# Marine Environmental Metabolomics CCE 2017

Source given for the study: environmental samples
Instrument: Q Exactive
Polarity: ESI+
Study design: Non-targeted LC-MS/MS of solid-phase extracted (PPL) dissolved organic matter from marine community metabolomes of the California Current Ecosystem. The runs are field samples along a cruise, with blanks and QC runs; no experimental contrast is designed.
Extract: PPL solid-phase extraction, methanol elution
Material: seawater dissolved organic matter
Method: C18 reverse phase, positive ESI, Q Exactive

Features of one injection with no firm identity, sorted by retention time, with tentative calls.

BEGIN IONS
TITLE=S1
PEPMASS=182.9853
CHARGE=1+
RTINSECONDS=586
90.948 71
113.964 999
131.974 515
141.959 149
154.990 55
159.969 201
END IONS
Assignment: Reads as inorganic or metal-containing ion.

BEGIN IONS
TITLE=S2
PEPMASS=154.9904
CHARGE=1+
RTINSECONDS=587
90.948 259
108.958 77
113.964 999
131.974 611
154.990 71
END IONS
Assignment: Reads as inorganic or metal-containing ion.

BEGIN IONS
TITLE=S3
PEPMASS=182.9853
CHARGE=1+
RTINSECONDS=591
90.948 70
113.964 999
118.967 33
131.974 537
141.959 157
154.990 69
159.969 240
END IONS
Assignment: Reads as inorganic or metal-containing ion.

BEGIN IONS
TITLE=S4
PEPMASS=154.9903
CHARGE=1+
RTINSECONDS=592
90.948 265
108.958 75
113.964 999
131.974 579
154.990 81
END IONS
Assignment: Reads as inorganic or metal-containing ion.

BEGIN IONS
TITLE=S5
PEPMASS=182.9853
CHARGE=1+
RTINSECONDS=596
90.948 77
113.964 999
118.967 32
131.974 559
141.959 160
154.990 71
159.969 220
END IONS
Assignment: Reads as inorganic or metal-containing ion.

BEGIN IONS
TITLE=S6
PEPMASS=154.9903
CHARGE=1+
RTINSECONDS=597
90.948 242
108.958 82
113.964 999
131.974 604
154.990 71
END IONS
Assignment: Reads as inorganic or metal-containing ion.

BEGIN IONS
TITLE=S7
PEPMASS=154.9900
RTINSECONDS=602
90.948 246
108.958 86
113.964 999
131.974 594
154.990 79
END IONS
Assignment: Reads as inorganic or metal-containing ion.

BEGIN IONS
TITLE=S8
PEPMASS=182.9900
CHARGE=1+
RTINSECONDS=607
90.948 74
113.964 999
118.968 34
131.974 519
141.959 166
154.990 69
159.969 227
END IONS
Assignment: Reads as inorganic or metal-containing ion.

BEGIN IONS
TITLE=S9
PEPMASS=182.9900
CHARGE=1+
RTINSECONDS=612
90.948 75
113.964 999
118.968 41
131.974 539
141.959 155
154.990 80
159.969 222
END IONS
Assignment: Reads as inorganic or metal-containing ion.

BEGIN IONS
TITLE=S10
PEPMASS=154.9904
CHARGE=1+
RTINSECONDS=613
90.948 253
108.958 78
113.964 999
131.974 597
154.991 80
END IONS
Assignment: Reads as inorganic or metal-containing ion.

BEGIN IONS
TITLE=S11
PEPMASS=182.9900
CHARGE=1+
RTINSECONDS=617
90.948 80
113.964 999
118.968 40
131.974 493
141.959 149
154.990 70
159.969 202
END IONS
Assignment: Reads as inorganic or metal-containing ion.

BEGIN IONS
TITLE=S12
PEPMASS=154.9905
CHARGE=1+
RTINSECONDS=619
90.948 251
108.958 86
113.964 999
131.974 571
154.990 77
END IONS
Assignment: Reads as inorganic or metal-containing ion.

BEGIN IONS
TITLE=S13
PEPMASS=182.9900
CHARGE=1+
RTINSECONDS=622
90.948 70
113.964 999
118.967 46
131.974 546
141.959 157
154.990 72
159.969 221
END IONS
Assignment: Reads as inorganic or metal-containing ion.

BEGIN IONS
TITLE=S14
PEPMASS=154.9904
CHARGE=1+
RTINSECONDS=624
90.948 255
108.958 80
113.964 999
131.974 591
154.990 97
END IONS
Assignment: Reads as inorganic or metal-containing ion.

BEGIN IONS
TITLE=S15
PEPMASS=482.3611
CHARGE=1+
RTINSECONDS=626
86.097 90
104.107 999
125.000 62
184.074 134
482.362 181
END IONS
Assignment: Probably LPC O-16:0, C24H52NO6P, as [M+H]+.
Peaks:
- 482.362 C24H53NO6P+ (precursor)
- 184.074 C5H15NO4P+
- 125.000 C2H6O4P+
- 104.107 C5H14NO+
- 86.097 C5H12N+

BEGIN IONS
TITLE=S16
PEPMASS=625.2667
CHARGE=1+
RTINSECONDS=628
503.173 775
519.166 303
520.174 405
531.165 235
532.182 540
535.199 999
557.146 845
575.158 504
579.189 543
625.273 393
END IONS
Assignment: Ion formula probably C35H37N4O7+.

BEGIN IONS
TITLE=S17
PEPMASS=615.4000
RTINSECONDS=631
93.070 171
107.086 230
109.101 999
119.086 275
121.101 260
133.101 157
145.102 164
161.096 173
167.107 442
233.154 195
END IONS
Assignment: Fragments with one fitting formula: 145.102 C11H13+, 133.101 C10H13+, 121.101 C9H13+, 119.086 C9H11+, 109.101 C8H13+, 107.086 C8H11+, 93.070 C7H9+. Tentative formulas, best first: C31H61NaO8P+ (score 0.23, explains 97%); C35H55N2O7+ (score 0.20, explains 97%).

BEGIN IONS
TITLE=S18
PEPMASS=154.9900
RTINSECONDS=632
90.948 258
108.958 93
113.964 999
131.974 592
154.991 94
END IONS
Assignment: Reads as inorganic or metal-containing ion.

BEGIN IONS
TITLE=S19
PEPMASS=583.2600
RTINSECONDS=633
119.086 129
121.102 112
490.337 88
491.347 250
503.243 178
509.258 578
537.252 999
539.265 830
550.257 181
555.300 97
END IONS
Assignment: Fragments with one fitting formula: 121.102 C9H13+, 119.086 C9H11+.

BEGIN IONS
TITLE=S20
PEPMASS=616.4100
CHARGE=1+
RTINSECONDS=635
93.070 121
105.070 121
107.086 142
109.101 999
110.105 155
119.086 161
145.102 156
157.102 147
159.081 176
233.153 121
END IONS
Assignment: Ion formula probably C40H55O5+. What was isolated is the M+1 isotope of that ion.

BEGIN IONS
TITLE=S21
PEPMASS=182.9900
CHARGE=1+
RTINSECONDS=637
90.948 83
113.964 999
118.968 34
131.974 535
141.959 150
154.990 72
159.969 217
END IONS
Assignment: Reads as inorganic or metal-containing ion.

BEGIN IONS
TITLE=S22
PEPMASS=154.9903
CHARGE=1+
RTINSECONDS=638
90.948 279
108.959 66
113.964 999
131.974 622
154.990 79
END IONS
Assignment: Reads as inorganic or metal-containing ion.

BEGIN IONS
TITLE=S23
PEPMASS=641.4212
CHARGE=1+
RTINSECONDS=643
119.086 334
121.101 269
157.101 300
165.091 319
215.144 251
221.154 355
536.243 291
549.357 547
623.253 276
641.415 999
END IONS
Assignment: Fragments with one fitting formula: 165.091 C10H13O2+, 157.101 C12H13+, 121.101 C9H13+, 119.086 C9H11+. Tentative formulas, best first: C42H57O5+ (score 0.47, explains 85%).

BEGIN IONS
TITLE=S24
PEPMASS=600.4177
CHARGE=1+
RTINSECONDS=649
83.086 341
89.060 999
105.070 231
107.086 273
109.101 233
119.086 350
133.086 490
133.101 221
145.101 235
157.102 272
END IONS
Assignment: Fragments with one fitting formula: 157.102 C12H13+, 145.101 C11H13+, 133.101 C10H13+, 133.086 C6H13O3+, 119.086 C9H11+, 109.101 C8H13+, 107.086 C8H11+, 105.070 C8H9+, 89.060 C4H9O2+, 83.086 C6H11+. Possible markers: 133.086 (polyethylene glycol unit), 89.060 (polyethylene glycol unit).

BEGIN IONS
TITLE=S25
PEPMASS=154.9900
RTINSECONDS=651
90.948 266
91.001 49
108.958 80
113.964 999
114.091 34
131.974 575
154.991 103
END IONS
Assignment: Reads as inorganic or metal-containing ion.

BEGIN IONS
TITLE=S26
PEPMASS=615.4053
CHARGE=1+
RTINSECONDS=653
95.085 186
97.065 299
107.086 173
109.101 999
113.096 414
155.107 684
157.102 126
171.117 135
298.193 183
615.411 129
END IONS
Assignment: Likely formula C40H54O5 ([M+H]+, ion C40H55O5+).
Peaks:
- 615.411 C40H55O5+ (precursor)
- 298.193 C20H26O2+•
- 171.117 C13H15+
- 157.102 C12H13+
- 155.107 C9H15O2+
- 113.096 C7H13O+
- 109.101 C8H13+
- 107.086 C8H11+
- 97.065 C6H9O+
- 95.085 C7H11+

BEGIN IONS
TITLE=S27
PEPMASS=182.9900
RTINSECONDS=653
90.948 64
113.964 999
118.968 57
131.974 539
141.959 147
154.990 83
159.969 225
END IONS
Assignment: Reads as inorganic or metal-containing ion.

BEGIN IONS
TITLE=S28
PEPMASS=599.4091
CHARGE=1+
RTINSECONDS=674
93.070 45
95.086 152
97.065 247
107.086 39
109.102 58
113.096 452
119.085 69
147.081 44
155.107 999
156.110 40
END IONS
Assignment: Ion formula probably C40H55O4+.
Peaks:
- 155.107 C9H15O2+
- 147.081 C10H11O+
- 119.085 C9H11+
- 113.096 C7H13O+
- 109.102 C8H13+
- 97.065 C6H9O+
- 95.086 C7H11+
- 93.070 C7H9+

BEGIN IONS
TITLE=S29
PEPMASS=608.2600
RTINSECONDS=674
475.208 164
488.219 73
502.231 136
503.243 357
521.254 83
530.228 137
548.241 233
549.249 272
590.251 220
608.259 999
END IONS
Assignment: Neutral losses: H2O to 590.251. Tentative formulas, best first: C28H44NNaO10P+ (score 0.48, explains 98%).

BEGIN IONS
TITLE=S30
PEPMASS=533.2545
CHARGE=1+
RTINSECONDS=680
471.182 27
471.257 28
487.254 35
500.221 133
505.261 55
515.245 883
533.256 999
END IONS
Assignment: Likely formula C33H32N4O3 ([M+H]+, ion C33H33N4O3+).
Peaks:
- 533.256 C33H33N4O3+ (precursor)
- 515.245 C33H31N4O2+
- 505.261 C32H33N4O2+
- 500.221 C32H28N4O2+•

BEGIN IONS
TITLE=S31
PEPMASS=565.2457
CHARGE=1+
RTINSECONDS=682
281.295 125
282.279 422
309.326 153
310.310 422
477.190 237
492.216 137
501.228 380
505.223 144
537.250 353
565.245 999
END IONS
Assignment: Ion formula probably C33H33N4O5+.

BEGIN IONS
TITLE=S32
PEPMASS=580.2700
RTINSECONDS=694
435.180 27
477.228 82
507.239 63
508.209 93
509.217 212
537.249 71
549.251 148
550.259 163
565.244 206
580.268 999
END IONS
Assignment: Neutral losses: CH2O to 550.259.

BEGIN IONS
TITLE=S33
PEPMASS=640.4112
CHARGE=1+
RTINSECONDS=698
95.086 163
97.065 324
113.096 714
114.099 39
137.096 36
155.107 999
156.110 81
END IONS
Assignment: Fragments with one fitting formula: 155.107 C9H15O2+, 113.096 C7H13O+, 97.065 C6H9O+, 95.086 C7H11+. Tentative formulas, best first: C40H54N3O4+ (score 0.33, explains 85%).

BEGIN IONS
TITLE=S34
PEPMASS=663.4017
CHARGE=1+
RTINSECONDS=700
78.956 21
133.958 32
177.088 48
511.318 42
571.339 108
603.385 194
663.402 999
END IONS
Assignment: Likely formula C42H56O5 ([M+Na]+, ion C42H56NaO5+). Class: Prenol lipids.
Peaks:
- 663.402 C42H56NaO5+ (precursor)
- 603.385 C42H51O3+
- 571.339 C35H48NaO5+
- 511.318 C33H44NaO3+
- 177.088 C9H14NaO2+
Possible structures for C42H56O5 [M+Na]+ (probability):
- Crassostreaxanthin A acetate, CC(=O)CC1CC(C)C(C)(CC(=O)C(C)=CC=CC(C)=CC=CC=C(C)C=CC=C(C)C#CC2=C(C)CC(OC(C)=O)CC2(C)C)O1 (0.33)
- something else (0.67)
